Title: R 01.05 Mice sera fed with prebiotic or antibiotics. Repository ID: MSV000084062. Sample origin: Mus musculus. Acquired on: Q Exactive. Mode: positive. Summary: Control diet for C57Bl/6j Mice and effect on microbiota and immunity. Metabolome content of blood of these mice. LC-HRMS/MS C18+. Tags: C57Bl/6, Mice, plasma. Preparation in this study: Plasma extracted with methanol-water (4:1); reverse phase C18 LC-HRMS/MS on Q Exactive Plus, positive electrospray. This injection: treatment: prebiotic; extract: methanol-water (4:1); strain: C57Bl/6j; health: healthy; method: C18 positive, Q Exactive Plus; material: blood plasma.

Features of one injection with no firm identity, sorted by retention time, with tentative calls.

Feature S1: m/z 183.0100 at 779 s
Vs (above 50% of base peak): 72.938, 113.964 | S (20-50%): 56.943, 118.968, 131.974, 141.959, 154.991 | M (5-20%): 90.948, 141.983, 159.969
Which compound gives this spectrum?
Reads as inorganic or metal-containing ion.

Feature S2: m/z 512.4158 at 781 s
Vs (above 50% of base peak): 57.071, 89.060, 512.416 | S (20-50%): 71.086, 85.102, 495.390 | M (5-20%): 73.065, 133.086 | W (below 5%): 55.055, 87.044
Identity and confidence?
Tentatively Dodecylheptaglycol, CCCCCCCCCCCCOCCOCCOCCOCCOCCOCCOCCO or a related isomer (C26H54O8, [M+NH4]+). Class: Organooxygen compounds.
Ranked candidates for C26H54O8 [M+NH4]+: Dodecylheptaglycol, CCCCCCCCCCCCOCCOCCOCCOCCOCCOCCOCCO: 52%; none of these: 48%
Peak assignments: m/z 512.416 C26H58NO8+ (precursor); m/z 495.390 C26H55O8+ (loss of NH3); m/z 133.086 C6H13O3+; m/z 89.060 C4H9O2+; m/z 87.044 C4H7O2+; m/z 85.102 C6H13+; m/z 73.065 C4H9O+; m/z 71.086 C5H11+; m/z 57.071 C4H9+; m/z 55.055 C4H7+

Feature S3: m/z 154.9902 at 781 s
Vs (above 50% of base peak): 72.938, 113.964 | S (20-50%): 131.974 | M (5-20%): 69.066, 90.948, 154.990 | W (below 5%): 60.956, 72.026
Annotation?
Reads as inorganic or metal-containing ion.

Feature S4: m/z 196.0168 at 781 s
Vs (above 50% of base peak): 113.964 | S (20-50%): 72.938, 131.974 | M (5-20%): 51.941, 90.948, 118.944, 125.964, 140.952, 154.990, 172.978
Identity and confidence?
Reads as inorganic or metal-containing ion.

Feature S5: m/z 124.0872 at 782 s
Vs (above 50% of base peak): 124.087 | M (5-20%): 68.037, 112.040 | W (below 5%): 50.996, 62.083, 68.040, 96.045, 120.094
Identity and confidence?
Tentative composition C6H10N3+. A better scan would help confirm this.

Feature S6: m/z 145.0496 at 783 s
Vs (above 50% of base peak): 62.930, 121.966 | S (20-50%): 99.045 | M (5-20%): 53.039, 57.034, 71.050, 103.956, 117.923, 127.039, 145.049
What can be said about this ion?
Ion formula C6H9O4+; adduct and structure open. Some main peaks are unassigned, so the spectrum may be mixed.

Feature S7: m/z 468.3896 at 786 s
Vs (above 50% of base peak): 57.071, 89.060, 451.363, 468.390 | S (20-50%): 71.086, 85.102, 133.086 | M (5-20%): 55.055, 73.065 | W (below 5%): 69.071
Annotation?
Tentatively Hexaethylene glycol monododecyl ether, CCCCCCCCCCCCOCCOCCOCCOCCOCCOCCO or a related isomer (C24H50O7, [M+NH4]+). Class: Organooxygen compounds.
Ranked candidates for C24H50O7 [M+NH4]+: Hexaethylene glycol monododecyl ether, CCCCCCCCCCCCOCCOCCOCCOCCOCCOCCO: 55%; none of these: 45%
Peak assignments: m/z 468.390 C24H54NO7+ (precursor); m/z 451.363 C24H51O7+ (loss of NH3); m/z 85.102 C6H13+; m/z 73.065 C4H9O+; m/z 71.086 C5H11+; m/z 69.071 C5H9+; m/z 57.071 C4H9+; m/z 55.055 C4H7+

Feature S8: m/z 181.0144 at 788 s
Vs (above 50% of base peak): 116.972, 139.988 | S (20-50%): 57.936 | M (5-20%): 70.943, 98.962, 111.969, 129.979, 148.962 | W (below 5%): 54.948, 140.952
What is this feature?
Reads as inorganic or metal-containing ion.

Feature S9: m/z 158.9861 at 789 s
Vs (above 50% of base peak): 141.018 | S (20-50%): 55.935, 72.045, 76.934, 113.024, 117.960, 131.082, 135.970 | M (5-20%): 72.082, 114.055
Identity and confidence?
No formula scored well. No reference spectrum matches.

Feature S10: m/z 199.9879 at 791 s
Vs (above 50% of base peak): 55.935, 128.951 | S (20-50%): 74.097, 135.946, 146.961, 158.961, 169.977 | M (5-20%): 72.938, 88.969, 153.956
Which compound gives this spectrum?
Reads as inorganic or metal-containing ion.

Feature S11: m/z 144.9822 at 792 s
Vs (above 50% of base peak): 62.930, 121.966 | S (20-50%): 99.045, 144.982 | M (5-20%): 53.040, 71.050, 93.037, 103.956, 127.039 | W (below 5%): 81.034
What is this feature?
Reads as inorganic or metal-containing ion. A better scan would help confirm this.

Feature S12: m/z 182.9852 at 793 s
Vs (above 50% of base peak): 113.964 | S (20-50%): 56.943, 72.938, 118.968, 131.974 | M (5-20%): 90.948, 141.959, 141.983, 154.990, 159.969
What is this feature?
Reads as inorganic or metal-containing ion.

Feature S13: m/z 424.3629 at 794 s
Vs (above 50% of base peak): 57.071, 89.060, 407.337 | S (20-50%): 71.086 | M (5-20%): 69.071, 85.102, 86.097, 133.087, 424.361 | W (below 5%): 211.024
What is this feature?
Likely Laureth-5, CCCCCCCCCCCCOCCOCCOCCOCCOCCO or a close isomer (C22H46O6, [M+NH4]+). Class: Organooxygen compounds.
Ranked candidates for C22H46O6 [M+NH4]+: Laureth-5, CCCCCCCCCCCCOCCOCCOCCOCCOCCO: 74%; none of these: 26%
Peak assignments: m/z 424.361 C22H50NO6+ (precursor); m/z 407.337 C22H47O6+ (loss of NH3); m/z 85.102 C6H13+; m/z 71.086 C5H11+; m/z 69.071 C5H9+; m/z 57.071 C4H9+

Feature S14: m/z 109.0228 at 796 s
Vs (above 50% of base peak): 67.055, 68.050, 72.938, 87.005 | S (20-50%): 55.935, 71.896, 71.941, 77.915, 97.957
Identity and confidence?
Reads as inorganic or metal-containing ion. A better scan would help confirm this.

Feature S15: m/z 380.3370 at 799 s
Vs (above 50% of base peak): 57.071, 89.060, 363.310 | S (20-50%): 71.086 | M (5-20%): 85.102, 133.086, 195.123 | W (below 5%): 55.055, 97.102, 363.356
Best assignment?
Ion formula C20H46NO5+; adduct and structure open. Class: Organooxygen compounds.
Peak assignments: m/z 195.123 C8H19O5+; m/z 85.102 C6H13+; m/z 71.086 C5H11+; m/z 57.071 C4H9+
